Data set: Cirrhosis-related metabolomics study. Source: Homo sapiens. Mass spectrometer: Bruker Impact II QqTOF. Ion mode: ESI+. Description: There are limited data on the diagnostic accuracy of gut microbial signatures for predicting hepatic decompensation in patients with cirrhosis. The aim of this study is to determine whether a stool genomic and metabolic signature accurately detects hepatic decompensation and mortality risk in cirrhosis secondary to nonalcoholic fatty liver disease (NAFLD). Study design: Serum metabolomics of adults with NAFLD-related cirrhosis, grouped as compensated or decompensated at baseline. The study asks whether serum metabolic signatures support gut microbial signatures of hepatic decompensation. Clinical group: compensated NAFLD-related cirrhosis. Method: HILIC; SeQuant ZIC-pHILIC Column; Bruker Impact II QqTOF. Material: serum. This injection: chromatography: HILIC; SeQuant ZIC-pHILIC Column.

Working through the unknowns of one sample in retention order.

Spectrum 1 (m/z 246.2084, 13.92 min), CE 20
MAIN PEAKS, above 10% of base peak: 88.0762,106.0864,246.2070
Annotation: Ion formula C13H28NO3+; adduct and structure open. This scan alone may not settle the call. (p = 0.96).
Peaks: m/z 88.0762 C4H10NO+; m/z 106.0864 C4H12NO2+; m/z 246.2070 C13H28NO3+ precursor

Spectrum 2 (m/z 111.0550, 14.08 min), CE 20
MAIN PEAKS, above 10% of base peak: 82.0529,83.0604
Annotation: Likely Imidazole-4-acetaldehyde, O=CCc1c[nH]cn1 (C5H6N2O, [M+H]+). Class: Azoles. (p = 0.82).
Peaks: m/z 83.0604 C4H7N2+
Structure candidates for C5H6N2O [M+H]+, most likely first: Imidazole-4-acetaldehyde, O=CCc1c[nH]cn1 (0.82); not listed (0.18)

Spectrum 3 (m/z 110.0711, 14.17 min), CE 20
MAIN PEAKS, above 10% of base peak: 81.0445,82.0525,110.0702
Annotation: Ion C5H8N3+, likely [M+H]+ of C5H7N3; structure open. (p = 0.98).
Peaks: m/z 81.0445 C4H5N2+; m/z 110.0702 C5H8N3+ precursor

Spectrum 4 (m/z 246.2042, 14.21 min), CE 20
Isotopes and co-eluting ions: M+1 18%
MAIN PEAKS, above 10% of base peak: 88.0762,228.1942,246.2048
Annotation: Ion formula C13H28NO3+; adduct and structure open. This scan alone may not settle the call. (p = 0.93).
Peaks: m/z 88.0762 C4H10NO+; m/z 228.1942 C13H26NO2+; m/z 246.2048 C13H28NO3+ precursor
Structure candidates for C13H27NO3 [M+H]+, most likely first: N,N-bis(2-hydroxyethyl)nonanamide, CCCCCCCCC(=O)N(CCO)CCO (0.10); not listed (0.90)

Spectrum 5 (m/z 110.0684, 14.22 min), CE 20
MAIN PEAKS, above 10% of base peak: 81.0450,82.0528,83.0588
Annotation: Ion C5H8N3+, likely [M+H]+ of C5H7N3; structure open. (p = 0.87).
Peaks: m/z 81.0450 C4H5N2+; m/z 83.0588 C4H7N2+

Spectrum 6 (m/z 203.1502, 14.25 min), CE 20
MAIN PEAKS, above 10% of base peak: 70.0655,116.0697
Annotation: Ion formula C8H19N4O2+; adduct and structure open. (p = 1.00).
Peaks: m/z 70.0655 C4H8N+; m/z 116.0697 C5H10NO2+
Structure candidates for C8H18N4O2 [M+H]+, most likely first: Arginine ethyl ester, CCOC(=O)C(N)CCCNC(=N)N (0.14); Symmetric dimethylarginine, CN=C(NC)NCCCC(N)C(=O)O (0.10); N,N-dimethylarginine, [H]N=C(NCCCC(N)C(=O)O)N(C)C (0.08); not listed (0.68)

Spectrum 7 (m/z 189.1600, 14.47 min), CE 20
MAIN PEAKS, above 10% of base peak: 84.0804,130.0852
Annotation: Ion formula C9H21N2O2+; adduct and structure open. (p = 1.00).
Peaks: m/z 84.0804 C5H10N+; m/z 130.0852 C6H12NO2+

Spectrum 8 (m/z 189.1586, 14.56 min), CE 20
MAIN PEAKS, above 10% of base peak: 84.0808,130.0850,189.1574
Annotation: Ion formula C9H21N2O2+; adduct and structure open. Class: Carboxylic acids and derivatives. (p = 1.00).
Peaks: m/z 84.0808 C5H10N+; m/z 130.0850 C6H12NO2+

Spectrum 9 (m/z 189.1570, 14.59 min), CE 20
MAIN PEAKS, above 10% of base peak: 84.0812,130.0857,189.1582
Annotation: Ion formula C9H21N2O2+; adduct and structure open. Class: Carboxylic acids and derivatives. (p = 1.00).
Peaks: m/z 84.0812 C5H10N+; m/z 130.0857 C6H12NO2+; m/z 189.1582 C9H21N2O2+ precursor

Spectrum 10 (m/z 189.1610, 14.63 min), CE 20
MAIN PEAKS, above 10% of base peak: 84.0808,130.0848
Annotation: Ion formula C9H21N2O2+; adduct and structure open. (p = 1.00).
Peaks: m/z 84.0808 C5H10N+; m/z 130.0848 C6H12NO2+

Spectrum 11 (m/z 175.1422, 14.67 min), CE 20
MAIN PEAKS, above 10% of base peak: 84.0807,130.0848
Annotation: Likely N6,N6-Dimethyllysine, CN(C)CCCCC(N)C(=O)O (C8H18N2O2, [M+H]+). (p = 0.77).
Peaks: m/z 84.0807 C5H10N+; m/z 130.0848 C6H12NO2+
Structure candidates for C8H18N2O2 [M+H]+, most likely first: N6,N6-Dimethyllysine, CN(C)CCCCC(N)C(=O)O (0.77); not listed (0.23)

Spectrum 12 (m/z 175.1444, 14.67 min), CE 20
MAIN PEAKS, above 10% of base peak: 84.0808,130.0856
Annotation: Likely N6,N6-Dimethyllysine, CN(C)CCCCC(N)C(=O)O (C8H18N2O2, [M+H]+). Class: Carboxylic acids and derivatives. This scan alone may not settle the call. (p = 0.73).
Peaks: m/z 84.0808 C5H10N+; m/z 130.0856 C6H12NO2+
Structure candidates for C8H18N2O2 [M+H]+, most likely first: N6,N6-Dimethyllysine, CN(C)CCCCC(N)C(=O)O (0.73); not listed (0.27)

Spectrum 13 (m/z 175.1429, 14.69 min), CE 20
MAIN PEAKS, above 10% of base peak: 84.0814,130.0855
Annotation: Likely N6,N6-Dimethyllysine, CN(C)CCCCC(N)C(=O)O (C8H18N2O2, [M+H]+). Class: Carboxylic acids and derivatives. (p = 0.77).
Peaks: m/z 84.0814 C5H10N+; m/z 130.0855 C6H12NO2+
Structure candidates for C8H18N2O2 [M+H]+, most likely first: N6,N6-Dimethyllysine, CN(C)CCCCC(N)C(=O)O (0.77); not listed (0.23)

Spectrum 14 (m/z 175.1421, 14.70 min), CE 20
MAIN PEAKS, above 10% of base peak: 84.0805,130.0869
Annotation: Likely N6,N6-Dimethyllysine, CN(C)CCCCC(N)C(=O)O (C8H18N2O2, [M+H]+). Class: Carboxylic acids and derivatives. (p = 0.78).
Peaks: m/z 84.0805 C5H10N+; m/z 130.0869 C6H12NO2+
Structure candidates for C8H18N2O2 [M+H]+, most likely first: N6,N6-Dimethyllysine, CN(C)CCCCC(N)C(=O)O (0.78); not listed (0.22)

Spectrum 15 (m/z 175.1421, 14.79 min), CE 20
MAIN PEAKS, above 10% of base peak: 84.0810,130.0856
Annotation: Likely N6,N6-Dimethyllysine, CN(C)CCCCC(N)C(=O)O (C8H18N2O2, [M+H]+). Class: Carboxylic acids and derivatives. (p = 0.77).
Peaks: m/z 84.0810 C5H10N+; m/z 130.0856 C6H12NO2+
Structure candidates for C8H18N2O2 [M+H]+, most likely first: N6,N6-Dimethyllysine, CN(C)CCCCC(N)C(=O)O (0.77); not listed (0.23)

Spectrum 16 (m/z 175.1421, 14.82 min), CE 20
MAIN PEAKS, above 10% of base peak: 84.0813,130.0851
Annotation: Likely N6,N6-Dimethyllysine, CN(C)CCCCC(N)C(=O)O (C8H18N2O2, [M+H]+). (p = 0.78).
Peaks: m/z 84.0813 C5H10N+; m/z 130.0851 C6H12NO2+
Structure candidates for C8H18N2O2 [M+H]+, most likely first: N6,N6-Dimethyllysine, CN(C)CCCCC(N)C(=O)O (0.78); not listed (0.22)

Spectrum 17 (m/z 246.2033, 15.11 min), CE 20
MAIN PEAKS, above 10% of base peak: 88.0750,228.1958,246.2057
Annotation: Ion formula C13H28NO3+; adduct and structure open. This scan alone may not settle the call. (p = 0.96).
Peaks: m/z 88.0750 C4H10NO+; m/z 228.1958 C13H26NO2+; m/z 246.2057 C13H28NO3+ precursor

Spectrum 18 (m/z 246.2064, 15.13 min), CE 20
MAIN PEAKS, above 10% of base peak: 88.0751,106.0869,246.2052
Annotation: Ion formula C13H28NO3+; adduct and structure open. This scan alone may not settle the call. (p = 0.96).
Peaks: m/z 88.0751 C4H10NO+; m/z 106.0869 C4H12NO2+; m/z 246.2052 C13H28NO3+ precursor

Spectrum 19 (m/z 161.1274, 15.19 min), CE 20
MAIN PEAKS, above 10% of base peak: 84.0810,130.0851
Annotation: Ion formula C7H17N2O2+; adduct and structure open. (p = 1.00).
Peaks: m/z 84.0810 C5H10N+; m/z 130.0851 C6H12NO2+

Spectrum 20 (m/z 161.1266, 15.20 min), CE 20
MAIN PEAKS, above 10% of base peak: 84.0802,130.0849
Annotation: Ion formula C7H17N2O2+; adduct and structure open. Class: Carboxylic acids and derivatives. (p = 1.00).
Peaks: m/z 84.0802 C5H10N+; m/z 130.0849 C6H12NO2+

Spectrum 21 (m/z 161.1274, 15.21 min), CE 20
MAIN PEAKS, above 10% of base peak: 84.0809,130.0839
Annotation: Ion formula C7H17N2O2+; adduct and structure open. (p = 1.00).
Peaks: m/z 84.0809 C5H10N+

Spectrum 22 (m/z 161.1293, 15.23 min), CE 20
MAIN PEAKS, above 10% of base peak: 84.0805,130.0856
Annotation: Ion formula C7H17N2O2+; adduct and structure open. Class: Carboxylic acids and derivatives. This scan alone may not settle the call. (p = 0.98).
Peaks: m/z 84.0805 C5H10N+; m/z 130.0856 C6H12NO2+
